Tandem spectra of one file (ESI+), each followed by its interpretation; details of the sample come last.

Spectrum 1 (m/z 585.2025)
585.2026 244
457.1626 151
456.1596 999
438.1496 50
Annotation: Ion C28H33N4O8S+, likely [M+H]+ of C28H32N4O8S; structure open. (p = 0.73). RT = 276 s.
Peaks:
  585.2026 precursor
  456.1596 C23H26N3O5S+

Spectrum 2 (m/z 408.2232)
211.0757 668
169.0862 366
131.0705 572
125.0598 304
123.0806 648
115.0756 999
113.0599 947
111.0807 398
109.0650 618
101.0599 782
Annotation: Ion C18H34NO9+, likely [M+NH4]+ of C18H30O9; structure open. (p = 0.75). RT = 282 s.
Peaks:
  211.0757 C14H11O2+
  169.0862 C9H13O3+
  131.0705 C6H11O3+
  125.0598 C7H9O2+
  123.0806 C8H11O+
  115.0756 C6H11O2+
  113.0599 C6H9O2+
  111.0807 C7H11O+
  109.0650 C7H9O+
  101.0599 C5H9O2+

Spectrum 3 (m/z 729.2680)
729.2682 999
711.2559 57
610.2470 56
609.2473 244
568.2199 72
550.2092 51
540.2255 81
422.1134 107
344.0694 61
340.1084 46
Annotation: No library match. Formula candidates: C27H45N4O19+ (96% of fragment height). Mass differences fit H2O to 711.2559. RT = 283 s

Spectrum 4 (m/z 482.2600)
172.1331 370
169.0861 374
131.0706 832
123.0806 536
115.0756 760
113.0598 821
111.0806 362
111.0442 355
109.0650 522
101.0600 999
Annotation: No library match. Formula candidates: C21H40NO11+ (96% of fragment height). Assuming C21H40NO11+: fragments: 172.1331 C9H18NO2+, 169.0861 C9H13O3+, 131.0706 C6H11O3+, 123.0806 C8H11O+, 115.0756 C6H11O2+, 113.0598 C6H9O2+, 111.0806 C7H11O+, 111.0442 C6H7O2+, 109.0650 C7H9O+, 101.0600 C5H9O2+. RT = 288 s

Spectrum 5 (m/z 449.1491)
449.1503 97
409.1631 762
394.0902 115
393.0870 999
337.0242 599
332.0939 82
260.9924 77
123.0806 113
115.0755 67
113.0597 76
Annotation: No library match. No confident formula. Mass differences fit C4H8 to 393.0870. Fragments with one fitting formula: 123.0806 C8H11O+, 115.0755 C6H11O2+, 113.0597 C6H9O2+. RT = 348 s

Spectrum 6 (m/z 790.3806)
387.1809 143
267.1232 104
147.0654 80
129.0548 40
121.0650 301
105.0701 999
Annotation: Ion C44H56NO12+, likely [2M+NH4]+ of C22H26O6; structure open. Another ion of the same compound would help confirm this. (p = 0.89). RT = 351 s.
Peaks:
  387.1809 C22H27O6+
  267.1232 C14H19O5+
  147.0654 C6H11O4+
  129.0548 C6H9O3+
  121.0650 C8H9O+
  105.0701 C8H9+

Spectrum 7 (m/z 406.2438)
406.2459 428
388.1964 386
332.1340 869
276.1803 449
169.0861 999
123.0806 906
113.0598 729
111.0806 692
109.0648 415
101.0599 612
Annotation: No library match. No confident formula. Fragments with one fitting formula: 123.0806 C8H11O+, 113.0598 C6H9O2+, 111.0806 C7H11O+, 109.0648 C7H9O+, 101.0599 C5H9O2+. RT = 384 s

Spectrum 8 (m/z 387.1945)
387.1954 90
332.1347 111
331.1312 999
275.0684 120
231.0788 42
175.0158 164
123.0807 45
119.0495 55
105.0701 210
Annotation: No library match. No confident formula. Mass differences fit C4H8 to 331.1312. Fragments with one fitting formula: 105.0701 C8H9+. RT = 389 s

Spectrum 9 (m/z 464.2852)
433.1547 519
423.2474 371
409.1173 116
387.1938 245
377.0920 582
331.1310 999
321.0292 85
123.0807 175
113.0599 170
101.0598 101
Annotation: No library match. No confident formula. Fragments with one fitting formula: 123.0807 C8H11O+, 113.0599 C6H9O2+, 101.0598 C5H9O2+. RT = 391 s

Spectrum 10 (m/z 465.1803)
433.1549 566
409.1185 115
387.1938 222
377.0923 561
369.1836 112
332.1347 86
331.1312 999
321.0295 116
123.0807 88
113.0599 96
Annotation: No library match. No confident formula. Mass differences fit CH4O to 433.1549, C4H8 to 409.1185. Fragments with one fitting formula: 123.0807 C8H11O+, 113.0599 C6H9O2+. RT = 392 s

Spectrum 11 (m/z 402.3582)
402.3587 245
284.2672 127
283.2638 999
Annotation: Best ion formula, uncertain: C23H48NO4+. (p = 0.52). RT = 436 s.
Peaks:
  402.3587 precursor
  283.2638 C18H35O2+

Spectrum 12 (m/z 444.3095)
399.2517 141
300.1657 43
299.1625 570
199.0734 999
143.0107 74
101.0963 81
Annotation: Ion C20H47NO7P+, likely [M+NH4]+ of C20H43O7P; structure open. (p = 0.83). RT = 448 s.
Peaks:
  399.2517 C18H40O7P+ loss of C2H7N
  299.1625 C12H28O6P+
  199.0734 C6H16O5P+
  143.0107 C2H8O5P+
  101.0963 C6H13O+
Structure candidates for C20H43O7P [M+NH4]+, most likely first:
  CCCCCCOCCOP(=O)(OCCOCCCC)OCCOCCCC (in silico) (0.10)
  something else (0.90)

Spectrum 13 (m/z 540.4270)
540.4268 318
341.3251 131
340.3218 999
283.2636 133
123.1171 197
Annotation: Ion C31H58NO6+, likely [M+H]+ of C31H57NO6; structure open. (p = 0.81). RT = 455 s.
Peaks:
  540.4268 precursor
  340.3218 C21H42NO2+
  283.2636 C18H35O2+
  123.1171 C9H15+
Structure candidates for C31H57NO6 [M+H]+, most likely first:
  CCCCCCCCCCCCCCCC(=O)OCCN1C(C)(C)CC(OC(=O)CCC(=O)O)CC1(C)C (in silico) (0.23)
  something else (0.77)

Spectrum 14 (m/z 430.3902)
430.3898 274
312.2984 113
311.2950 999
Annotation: Best ion formula, uncertain: C25H52NO4+. (p = 0.80). RT = 456 s.
Peaks:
  430.3898 precursor
  311.2950 C20H39O2+
Structure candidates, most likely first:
  bis(2-hydroxyethyl)-methyl-(2-octadecanoyloxyethyl)azanium, CCCCCCCCCCCCCCCCCC(=O)OCC[N+](C)(CCO)CCO as [M]+ (0.23)
  2-(2-prop-2-enoxyethoxy)ethyl octadecanoate, C=CCOCCOCCOC(=O)CCCCCCCCCCCCCCCCC as [M+NH4]+ (0.07)
  something else (0.70)

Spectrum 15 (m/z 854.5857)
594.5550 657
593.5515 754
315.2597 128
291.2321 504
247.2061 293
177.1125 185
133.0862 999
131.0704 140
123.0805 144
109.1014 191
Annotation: Tentatively CCCCCCCCCc1ccc(OCCOCCOCCOCCOCCOCCOCCOCCOCCOCCOCCOCCOCCOCCO)cc1 (C43H80O15, [M+NH4]+). (p = 0.70). RT = 457 s.
Peaks:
  593.5515 C38H73O4+
  291.2321 C19H31O2+
  247.2061 C17H27O+
  177.1125 C8H17O4+
  133.0862 C6H13O3+
  131.0704 C6H11O3+
  123.0805 C8H11O+
  109.1014 C8H13+
Structure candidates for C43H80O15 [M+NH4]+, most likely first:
  CCCCCCCCCc1ccc(OCCOCCOCCOCCOCCOCCOCCOCCOCCOCCOCCOCCOCCOCCO)cc1 (0.70)
  something else (0.30)

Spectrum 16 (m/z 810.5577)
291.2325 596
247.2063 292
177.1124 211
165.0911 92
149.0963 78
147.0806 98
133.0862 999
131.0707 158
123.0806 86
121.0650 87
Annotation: Tentatively CCCCCCCCCc1ccc(OCCOCCOCCOCCOCCOCCOCCOCCOCCOCCOCCOCCOCCO)cc1 or a related isomer (C41H76O14, [M+NH4]+). (p = 0.52). RT = 457 s.
Peaks:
  291.2325 C19H31O2+
  247.2063 C17H27O+
  177.1124 C8H17O4+
  165.0911 C10H13O2+
  149.0963 C10H13O+
  147.0806 C10H11O+
  133.0862 C6H13O3+
  131.0707 C6H11O3+
  123.0806 C8H11O+
  121.0650 C8H9O+
Structure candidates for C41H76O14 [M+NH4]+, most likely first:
  CCCCCCCCCc1ccc(OCCOCCOCCOCCOCCOCCOCCOCCOCCOCCOCCOCCOCCO)cc1 (0.38)
  CCC(C)CCC(CC)c1ccc(OCCOCCOCCOCCOCCOCCOCCOCCOCCOCCOCCOCCOCCO)cc1 (0.06)
  CCCCCCC(C)(C)c1ccc(OCCOCCOCCOCCOCCOCCOCCOCCOCCOCCOCCOCCOCCO)cc1 (0.05)
  CCCCCC(C)(CC)c1ccc(OCCOCCOCCOCCOCCOCCOCCOCCOCCOCCOCCOCCOCCO)cc1 (0.04)
  something else (0.47)

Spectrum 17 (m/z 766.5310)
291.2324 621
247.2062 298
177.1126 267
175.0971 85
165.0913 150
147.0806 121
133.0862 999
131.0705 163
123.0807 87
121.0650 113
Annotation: Tentatively CCCCCCCCCc1ccc(OCCOCCOCCOCCOCCOCCOCCOCCOCCOCCOCCOCCO)cc1 or a related isomer (C39H72O13, [M+NH4]+). (p = 0.52). RT = 458 s.
Peaks:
  291.2324 C19H31O2+
  247.2062 C17H27O+
  177.1126 C8H17O4+
  175.0971 C8H15O4+
  165.0913 C10H13O2+
  147.0806 C10H11O+
  133.0862 C6H13O3+
  131.0705 C6H11O3+
  123.0807 C8H11O+
  121.0650 C8H9O+
Structure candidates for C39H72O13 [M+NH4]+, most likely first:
  CCCCCCCCCc1ccc(OCCOCCOCCOCCOCCOCCOCCOCCOCCOCCOCCOCCO)cc1 (0.36)
  CCC(C)CCC(CC)c1ccc(OCCOCCOCCOCCOCCOCCOCCOCCOCCOCCOCCOCCO)cc1 (0.04)
  CCCCCCC(C)(C)c1ccc(OCCOCCOCCOCCOCCOCCOCCOCCOCCOCCOCCOCCO)cc1 (0.03)
  something else (0.57)

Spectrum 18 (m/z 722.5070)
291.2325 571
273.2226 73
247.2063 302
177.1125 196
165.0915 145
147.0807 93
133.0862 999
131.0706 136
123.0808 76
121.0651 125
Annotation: Tentatively CCCCCCCCCc1ccc(OCCOCCOCCOCCOCCOCCOCCOCCOCCOCCOCCO)cc1 or a related isomer (C37H68O12, [M+NH4]+). (p = 0.53). RT = 458 s.
Peaks:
  291.2325 C19H31O2+
  273.2226 C19H29O+
  247.2063 C17H27O+
  177.1125 C8H17O4+
  165.0915 C10H13O2+
  147.0807 C10H11O+
  133.0862 C6H13O3+
  131.0706 C6H11O3+
  123.0808 C8H11O+
  121.0651 C8H9O+
Structure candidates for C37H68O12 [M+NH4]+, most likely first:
  CCCCCCCCCc1ccc(OCCOCCOCCOCCOCCOCCOCCOCCOCCOCCOCCO)cc1 (0.39)
  CCCCCCC(C)(C)c1ccc(OCCOCCOCCOCCOCCOCCOCCOCCOCCOCCOCCO)cc1 (0.05)
  CCC(C)CCC(CC)c1ccc(OCCOCCOCCOCCOCCOCCOCCOCCOCCOCCOCCO)cc1 (0.05)
  CCCCCC(C)(CC)c1ccc(OCCOCCOCCOCCOCCOCCOCCOCCOCCOCCOCCO)cc1 (0.04)
  something else (0.47)

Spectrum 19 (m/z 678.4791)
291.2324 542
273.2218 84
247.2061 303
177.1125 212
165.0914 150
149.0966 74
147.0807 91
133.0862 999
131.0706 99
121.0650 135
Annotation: Tentatively CCCCCCCCCc1ccc(OCCOCCOCCOCCOCCOCCOCCOCCOCCOCCO)cc1 or a related isomer (C35H64O11, [M+NH4]+). Likely class: Phenol ethers. (p = 0.52). RT = 459 s.
Peaks:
  291.2324 C19H31O2+
  273.2218 C19H29O+
  247.2061 C17H27O+
  177.1125 C8H17O4+
  165.0914 C10H13O2+
  149.0966 C10H13O+
  147.0807 C10H11O+
  133.0862 C6H13O3+
  131.0706 C6H11O3+
  121.0650 C8H9O+
Structure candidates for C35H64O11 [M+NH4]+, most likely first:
  CCCCCCCCCc1ccc(OCCOCCOCCOCCOCCOCCOCCOCCOCCOCCO)cc1 (0.34)
  CC(C)CC(C)CC(C)c1ccc(OCCOCCOCCOCCOCCOCCOCCOCCOCCOCCO)cc1 (0.06)
  CCC(C)CCC(CC)c1ccc(OCCOCCOCCOCCOCCOCCOCCOCCOCCOCCO)cc1 (0.06)
  CCCCCCC(C)(C)c1ccc(OCCOCCOCCOCCOCCOCCOCCOCCOCCOCCO)cc1 (0.04)
  CC(C)CCCCCCc1ccc(OCCOCCOCCOCCOCCOCCOCCOCCOCCOCCO)cc1 (0.03)
  something else (0.47)

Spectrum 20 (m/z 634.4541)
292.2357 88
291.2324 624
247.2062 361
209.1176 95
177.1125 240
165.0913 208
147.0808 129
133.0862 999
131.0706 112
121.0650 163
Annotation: Tentatively Nonoxynol-9, CCCCCCCCCc1ccc(OCCOCCOCCOCCOCCOCCOCCOCCOCCO)cc1 (C33H60O10, [M+NH4]+). Likely class: Phenol ethers. (p = 0.52). RT = 460 s.
Peaks:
  291.2324 C19H31O2+
  247.2062 C17H27O+
  209.1176 C12H17O3+
  177.1125 C8H17O4+
  165.0913 C10H13O2+
  147.0808 C10H11O+
  133.0862 C6H13O3+
  131.0706 C6H11O3+
  121.0650 C8H9O+
Structure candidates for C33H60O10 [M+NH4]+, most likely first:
  Nonoxynol-9, CCCCCCCCCc1ccc(OCCOCCOCCOCCOCCOCCOCCOCCOCCO)cc1 (0.52)
  CCC(C)CCC(CC)c1ccc(OCCOCCOCCOCCOCCOCCOCCOCCOCCO)cc1 (0.07)
  CCC(C)CC(C)(CC)c1ccc(OCCOCCOCCOCCOCCOCCOCCOCCOCCO)cc1 (0.06)
  CCCCCCC(C)(C)c1ccc(OCCOCCOCCOCCOCCOCCOCCOCCOCCO)cc1 (0.05)
  something else (0.30)

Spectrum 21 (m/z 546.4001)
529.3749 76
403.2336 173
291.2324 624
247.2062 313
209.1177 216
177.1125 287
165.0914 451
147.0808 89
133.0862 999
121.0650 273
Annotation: Tentatively CCCCCCCCCc1ccc(OCCOCCOCCOCCOCCOCCOCCO)cc1 or a related isomer (C29H52O8, [M+NH4]+). (p = 0.51). RT = 461 s.
Peaks:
  529.3749 C29H53O8+ loss of NH3
  403.2336 C20H35O8+
  291.2324 C19H31O2+
  247.2062 C17H27O+
  209.1177 C12H17O3+
  165.0914 C10H13O2+
  147.0808 C10H11O+
  121.0650 C8H9O+
Structure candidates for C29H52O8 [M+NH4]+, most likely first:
  CCCCCCCCCc1ccc(OCCOCCOCCOCCOCCOCCOCCO)cc1 (0.21)
  CCCCCCC(C)(C)c1ccc(OCCOCCOCCOCCOCCOCCOCCO)cc1 (0.17)
  something else (0.62)

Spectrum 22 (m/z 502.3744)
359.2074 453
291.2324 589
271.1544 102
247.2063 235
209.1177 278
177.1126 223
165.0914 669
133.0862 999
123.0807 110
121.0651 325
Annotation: Tentatively CCCCCCCCCc1ccc(OCCOCCOCCOCCOCCOCCO)cc1 or a related isomer (C27H48O7, [M+NH4]+). Likely class: Benzene and substituted derivatives. (p = 0.51). RT = 462 s.
Peaks:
  359.2074 C18H31O7+
  271.1544 C14H23O5+
  247.2063 C17H27O+
  209.1177 C12H17O3+
  165.0914 C10H13O2+
  123.0807 C8H11O+
  121.0651 C8H9O+
Structure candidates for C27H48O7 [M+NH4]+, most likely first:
  CCCCCCCCCc1ccc(OCCOCCOCCOCCOCCOCCO)cc1 (0.37)
  CCCCCCC(C)(C)c1ccc(OCCOCCOCCOCCOCCOCCO)cc1 (0.29)
  CCC(C)CCC(CC)c1ccc(OCCOCCOCCOCCOCCOCCO)cc1 (0.04)
  something else (0.30)

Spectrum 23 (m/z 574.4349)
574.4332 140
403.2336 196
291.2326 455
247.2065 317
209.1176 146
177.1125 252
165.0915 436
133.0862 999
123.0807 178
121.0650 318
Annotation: Best ion formula, uncertain: C31H60NO8+. This spectrum alone may not be enough to confirm it. (p = 0.54). RT = 463 s.
Peaks:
  574.4332 precursor
  403.2336 C20H35O8+
  291.2326 C19H31O2+
  247.2065 C17H27O+
  209.1176 C12H17O3+
  165.0915 C10H13O2+
  123.0807 C8H11O+
  121.0650 C8H9O+

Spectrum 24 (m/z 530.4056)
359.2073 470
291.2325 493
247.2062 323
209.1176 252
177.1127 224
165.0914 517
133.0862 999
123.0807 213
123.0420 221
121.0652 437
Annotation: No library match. No confident formula. Fragments with one fitting formula: 133.0862 C6H13O3+, 123.0807 C8H11O+, 121.0652 C8H9O+. RT = 463 s

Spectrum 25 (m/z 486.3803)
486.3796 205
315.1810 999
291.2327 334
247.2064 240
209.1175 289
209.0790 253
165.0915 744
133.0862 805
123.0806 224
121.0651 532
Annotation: Best ion formula, uncertain: C27H52NO6+. (p = 0.51). RT = 464 s.
Peaks:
  486.3796 precursor
  315.1810 C16H27O6+
  247.2064 C17H27O+
  209.1175 C12H17O3+
  165.0915 C10H13O2+
  123.0806 C8H11O+
  121.0651 C8H9O+

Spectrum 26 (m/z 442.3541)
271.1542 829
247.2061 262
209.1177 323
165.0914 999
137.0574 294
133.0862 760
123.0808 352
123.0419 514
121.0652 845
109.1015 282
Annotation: Ion C25H48NO5+, likely [M+NH4]+ of C25H44O5; structure open. (p = 0.77). RT = 465 s.
Peaks:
  271.1542 C14H23O5+
  209.1177 C12H17O3+
  165.0914 C10H13O2+
  123.0808 C8H11O+
  121.0652 C8H9O+
  109.1015 C8H13+

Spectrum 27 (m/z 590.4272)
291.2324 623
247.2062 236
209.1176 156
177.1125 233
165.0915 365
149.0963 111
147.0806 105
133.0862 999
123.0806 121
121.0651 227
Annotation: Tentatively CCCCCCCCCc1ccc(OCCOCCOCCOCCOCCOCCOCCOCCO)cc1 or a related isomer (C31H56O9, [M+NH4]+). (p = 0.52). RT = 465 s.
Peaks:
  291.2324 C19H31O2+
  247.2062 C17H27O+
  209.1176 C12H17O3+
  165.0915 C10H13O2+
  149.0963 C10H13O+
  147.0806 C10H11O+
  123.0806 C8H11O+
  121.0651 C8H9O+
Structure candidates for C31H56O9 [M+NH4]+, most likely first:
  CCCCCCCCCc1ccc(OCCOCCOCCOCCOCCOCCOCCOCCO)cc1 (0.32)
  CCCCCCC(C)(C)c1ccc(OCCOCCOCCOCCOCCOCCOCCOCCO)cc1 (0.06)
  CCC(C)CCC(CC)c1ccc(OCCOCCOCCOCCOCCOCCOCCOCCO)cc1 (0.04)
  CCCCC(CCCC)c1ccc(OCCOCCOCCOCCOCCOCCOCCOCCO)cc1 (0.04)
  CCCCCC(C)(CC)c1ccc(OCCOCCOCCOCCOCCOCCOCCOCCO)cc1 (0.03)
  something else (0.51)

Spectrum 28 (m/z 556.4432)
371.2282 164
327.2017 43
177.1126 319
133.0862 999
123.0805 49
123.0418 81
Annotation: Tentatively Octaethylene glycol monododecyl ether, CCCCCCCCCCCCOCCOCCOCCOCCOCCOCCOCCOCCO or a related isomer (C28H58O9, [M+NH4]+). (p = 0.66). RT = 466 s.
Peaks:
  371.2282 C16H35O9+
  327.2017 C14H31O8+
  177.1126 C8H17O4+
  133.0862 C6H13O3+
  123.0805 C8H11O+
Structure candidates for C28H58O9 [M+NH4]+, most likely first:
  Octaethylene glycol monododecyl ether, CCCCCCCCCCCCOCCOCCOCCOCCOCCOCCOCCOCCO (0.66)
  something else (0.34)

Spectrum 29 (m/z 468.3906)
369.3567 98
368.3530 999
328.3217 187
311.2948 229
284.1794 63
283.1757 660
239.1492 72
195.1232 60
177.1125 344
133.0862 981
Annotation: Best ion formula, uncertain: C24H54NO7+. This scan alone may not settle the call. (p = 0.72). RT = 468 s.
Peaks:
  368.3530 C23H46NO2+
  283.1757 C12H27O7+
  239.1492 C10H23O6+
  195.1232 C8H19O5+

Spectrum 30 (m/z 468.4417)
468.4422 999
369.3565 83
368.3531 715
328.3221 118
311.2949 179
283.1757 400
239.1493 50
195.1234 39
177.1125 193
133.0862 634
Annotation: Ion C29H58NO3+, likely [M+H]+ of C29H57NO3; structure open. (p = 0.79). RT = 469 s.
Peaks:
  468.4422 precursor
  368.3531 C23H46NO2+
  328.3221 C20H42NO2+
  311.2949 C20H39O2+
Structure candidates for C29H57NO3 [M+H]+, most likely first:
  CCCCCCCCCCCCCCCCCC(=O)OCCN1C(C)(C)CC(O)CC1(C)C (0.47)
  something else (0.53)

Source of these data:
Source: Streptomyces sp.
Instrument: Q Exactive
Study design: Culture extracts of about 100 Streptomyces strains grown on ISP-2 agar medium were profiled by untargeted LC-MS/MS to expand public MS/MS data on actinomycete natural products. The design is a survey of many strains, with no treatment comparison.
Extract: methanol
Method: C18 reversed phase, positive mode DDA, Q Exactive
Medium: ISP-2 agar
Time: 14 days
Material: culture extract
Data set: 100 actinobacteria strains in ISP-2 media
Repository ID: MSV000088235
